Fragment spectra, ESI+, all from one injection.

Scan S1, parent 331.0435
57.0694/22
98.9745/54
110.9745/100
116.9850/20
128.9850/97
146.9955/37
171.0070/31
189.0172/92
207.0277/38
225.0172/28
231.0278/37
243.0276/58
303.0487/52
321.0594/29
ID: Precursor loses CO to 303.0487. Low-mass fragments fit 57.0694 C4H9+. Elutes at 1.8 min.

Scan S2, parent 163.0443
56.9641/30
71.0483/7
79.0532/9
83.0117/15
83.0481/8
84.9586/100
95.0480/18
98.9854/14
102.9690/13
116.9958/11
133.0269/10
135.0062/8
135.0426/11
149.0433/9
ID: Unknown. Elutes at 1.8 min.

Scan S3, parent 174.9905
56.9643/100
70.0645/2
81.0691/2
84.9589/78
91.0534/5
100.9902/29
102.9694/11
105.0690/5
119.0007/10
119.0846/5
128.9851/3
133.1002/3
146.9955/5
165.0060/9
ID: Probably not a sample metabolite as such: calcium adduct ion, CaC4H7O5+. (p = 0.93). Elutes at 1.8 min.

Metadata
Species: Homo sapiens
MS platform: Orbitrap Fusion Lumos
This injection: group: suite 3 material A; method: C18 HSS T3, positive mode; material: plasma (NIST RM 8231 suite); extract: cold ethanol protein precipitation
Project: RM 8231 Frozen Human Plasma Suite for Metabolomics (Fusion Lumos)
